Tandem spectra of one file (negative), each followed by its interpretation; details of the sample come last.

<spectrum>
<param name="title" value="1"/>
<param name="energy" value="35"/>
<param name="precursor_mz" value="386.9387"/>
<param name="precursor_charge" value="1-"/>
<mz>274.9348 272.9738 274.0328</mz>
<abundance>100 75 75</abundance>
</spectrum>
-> Likely inorganic or metal-containing ion. This scan alone may not settle the call. Retention 10.2 min.

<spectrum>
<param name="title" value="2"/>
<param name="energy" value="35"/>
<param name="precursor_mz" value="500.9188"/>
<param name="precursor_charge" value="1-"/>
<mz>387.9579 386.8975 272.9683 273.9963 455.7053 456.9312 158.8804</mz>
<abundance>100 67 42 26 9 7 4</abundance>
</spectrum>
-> Likely inorganic or metal-containing ion. Retention 10.3 min.

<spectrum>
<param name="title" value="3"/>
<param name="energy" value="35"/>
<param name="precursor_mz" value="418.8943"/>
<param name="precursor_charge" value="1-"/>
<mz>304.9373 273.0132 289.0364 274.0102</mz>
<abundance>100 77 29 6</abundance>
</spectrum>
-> Likely inorganic or metal-containing ion. This scan alone may not settle the call. Retention 10.4 min.

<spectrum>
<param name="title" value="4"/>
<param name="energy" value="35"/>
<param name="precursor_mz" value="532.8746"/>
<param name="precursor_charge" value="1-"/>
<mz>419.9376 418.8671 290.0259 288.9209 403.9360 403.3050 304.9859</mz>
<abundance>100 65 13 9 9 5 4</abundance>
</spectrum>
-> Likely inorganic or metal-containing ion. Retention 10.1 min.

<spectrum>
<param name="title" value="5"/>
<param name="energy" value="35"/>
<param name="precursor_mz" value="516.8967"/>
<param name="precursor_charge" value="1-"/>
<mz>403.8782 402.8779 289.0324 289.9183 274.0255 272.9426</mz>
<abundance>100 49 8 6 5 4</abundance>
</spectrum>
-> Likely inorganic or metal-containing ion. Retention 10.2 min.

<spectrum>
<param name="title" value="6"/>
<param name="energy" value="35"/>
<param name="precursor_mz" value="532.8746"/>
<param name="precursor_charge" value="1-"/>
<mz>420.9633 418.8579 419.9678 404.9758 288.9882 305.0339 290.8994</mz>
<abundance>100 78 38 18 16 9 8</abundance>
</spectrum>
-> Likely inorganic or metal-containing ion. Retention 10.1 min.

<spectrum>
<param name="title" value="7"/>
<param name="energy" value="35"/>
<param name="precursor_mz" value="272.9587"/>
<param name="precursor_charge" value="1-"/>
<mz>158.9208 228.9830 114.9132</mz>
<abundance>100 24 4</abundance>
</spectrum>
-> Likely inorganic or metal-containing ion. Retention 10.1 min.

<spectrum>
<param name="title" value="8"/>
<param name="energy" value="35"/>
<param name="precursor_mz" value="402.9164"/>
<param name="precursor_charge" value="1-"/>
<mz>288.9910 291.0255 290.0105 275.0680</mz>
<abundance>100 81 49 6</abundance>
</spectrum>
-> Likely inorganic or metal-containing ion. This scan alone may not settle the call. Retention 10.1 min.

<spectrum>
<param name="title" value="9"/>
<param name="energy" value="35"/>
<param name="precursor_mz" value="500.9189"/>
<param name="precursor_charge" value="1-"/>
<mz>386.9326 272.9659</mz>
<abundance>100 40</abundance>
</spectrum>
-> Likely inorganic or metal-containing ion. This scan alone may not settle the call. Retention 10.2 min.

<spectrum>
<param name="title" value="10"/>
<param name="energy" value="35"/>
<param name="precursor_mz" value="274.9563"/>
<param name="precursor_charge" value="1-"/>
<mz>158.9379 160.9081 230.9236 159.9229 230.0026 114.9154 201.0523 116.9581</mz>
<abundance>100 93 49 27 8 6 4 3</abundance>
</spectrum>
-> Likely inorganic or metal-containing ion. Retention 10.2 min.

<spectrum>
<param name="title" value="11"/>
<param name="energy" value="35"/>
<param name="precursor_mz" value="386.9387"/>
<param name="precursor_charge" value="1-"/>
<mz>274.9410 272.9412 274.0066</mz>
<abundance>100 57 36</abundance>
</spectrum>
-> Likely inorganic or metal-containing ion. This scan alone may not settle the call. Retention 10.3 min.

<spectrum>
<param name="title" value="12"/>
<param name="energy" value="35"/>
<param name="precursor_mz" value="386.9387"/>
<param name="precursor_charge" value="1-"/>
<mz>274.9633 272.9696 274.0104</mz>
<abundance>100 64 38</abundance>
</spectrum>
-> Likely inorganic or metal-containing ion. Retention 10.3 min.

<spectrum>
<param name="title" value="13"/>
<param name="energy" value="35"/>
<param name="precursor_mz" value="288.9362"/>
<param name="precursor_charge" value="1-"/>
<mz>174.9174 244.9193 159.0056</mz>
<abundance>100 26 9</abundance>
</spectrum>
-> Likely inorganic or metal-containing ion. Retention 10.2 min.

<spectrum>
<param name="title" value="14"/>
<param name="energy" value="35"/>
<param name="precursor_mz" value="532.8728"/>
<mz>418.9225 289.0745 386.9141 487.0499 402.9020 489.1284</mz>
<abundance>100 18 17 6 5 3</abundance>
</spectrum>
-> Likely inorganic or metal-containing ion. This scan alone may not settle the call. Retention 10.4 min.

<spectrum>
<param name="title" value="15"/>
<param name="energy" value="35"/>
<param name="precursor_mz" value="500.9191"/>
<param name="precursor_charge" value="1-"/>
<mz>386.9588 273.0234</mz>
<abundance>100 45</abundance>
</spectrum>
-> Likely inorganic or metal-containing ion. This scan alone may not settle the call. Retention 10.2 min.

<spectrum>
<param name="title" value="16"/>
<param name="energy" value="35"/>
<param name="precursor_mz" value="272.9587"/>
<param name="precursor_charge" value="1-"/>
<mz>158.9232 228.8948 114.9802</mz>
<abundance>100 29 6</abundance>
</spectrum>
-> Likely inorganic or metal-containing ion. This scan alone may not settle the call. Retention 10.1 min.

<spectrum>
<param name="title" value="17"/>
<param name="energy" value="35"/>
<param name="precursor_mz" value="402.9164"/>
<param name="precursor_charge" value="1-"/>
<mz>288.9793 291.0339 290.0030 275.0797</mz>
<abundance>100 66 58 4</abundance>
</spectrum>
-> Likely inorganic or metal-containing ion. This scan alone may not settle the call. Retention 10.1 min.

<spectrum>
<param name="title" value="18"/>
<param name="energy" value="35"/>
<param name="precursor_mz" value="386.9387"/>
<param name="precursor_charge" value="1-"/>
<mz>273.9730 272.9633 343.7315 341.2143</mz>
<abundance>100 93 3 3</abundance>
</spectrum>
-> Likely inorganic or metal-containing ion. This scan alone may not settle the call. Retention 10.3 min.

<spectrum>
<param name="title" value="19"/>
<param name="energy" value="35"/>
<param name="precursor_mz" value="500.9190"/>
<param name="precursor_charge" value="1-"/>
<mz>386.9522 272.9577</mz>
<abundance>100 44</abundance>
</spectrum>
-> Likely inorganic or metal-containing ion. This scan alone may not settle the call. Retention 10.2 min.

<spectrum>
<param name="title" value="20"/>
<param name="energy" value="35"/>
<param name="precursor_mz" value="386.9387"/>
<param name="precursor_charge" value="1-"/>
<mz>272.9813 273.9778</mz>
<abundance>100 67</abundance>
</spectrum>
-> Likely inorganic or metal-containing ion. This scan alone may not settle the call. Retention 10.3 min.

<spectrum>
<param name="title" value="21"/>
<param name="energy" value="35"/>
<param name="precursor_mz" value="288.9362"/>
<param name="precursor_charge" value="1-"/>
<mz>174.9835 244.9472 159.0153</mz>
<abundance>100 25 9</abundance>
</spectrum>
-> Likely inorganic or metal-containing ion. Retention 10.1 min.

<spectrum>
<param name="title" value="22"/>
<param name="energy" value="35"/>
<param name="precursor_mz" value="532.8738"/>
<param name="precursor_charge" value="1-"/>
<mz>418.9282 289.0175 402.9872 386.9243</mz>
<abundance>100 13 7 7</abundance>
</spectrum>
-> Likely inorganic or metal-containing ion. Retention 10.3 min.

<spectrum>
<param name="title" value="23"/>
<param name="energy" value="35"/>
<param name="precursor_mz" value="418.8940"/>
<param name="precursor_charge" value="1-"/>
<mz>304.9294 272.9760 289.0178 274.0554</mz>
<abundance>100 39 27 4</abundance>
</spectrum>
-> Likely inorganic or metal-containing ion. This scan alone may not settle the call. Retention 10.3 min.

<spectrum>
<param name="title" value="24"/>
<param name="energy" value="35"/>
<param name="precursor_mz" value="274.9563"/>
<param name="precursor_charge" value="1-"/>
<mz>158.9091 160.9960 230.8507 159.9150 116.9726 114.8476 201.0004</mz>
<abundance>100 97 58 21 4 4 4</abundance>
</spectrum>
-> Likely inorganic or metal-containing ion. Retention 10.2 min.

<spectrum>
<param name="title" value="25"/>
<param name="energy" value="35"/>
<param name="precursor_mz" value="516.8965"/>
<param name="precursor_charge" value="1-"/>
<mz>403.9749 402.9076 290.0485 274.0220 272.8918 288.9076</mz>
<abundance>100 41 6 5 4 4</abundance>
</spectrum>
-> Likely inorganic or metal-containing ion. Retention 10.3 min.

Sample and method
Listed for the study as a whole: Petroselinum crispum, blank sample
MS platform: LTQ-FT (Thermo Fisher Scientific)
Run details: treatment: cultivation shelf grown; organism: Petroselinum crispum; cultivar: Paramount; tissue: shoot
Study: LC-MS analysis of parsley
Repository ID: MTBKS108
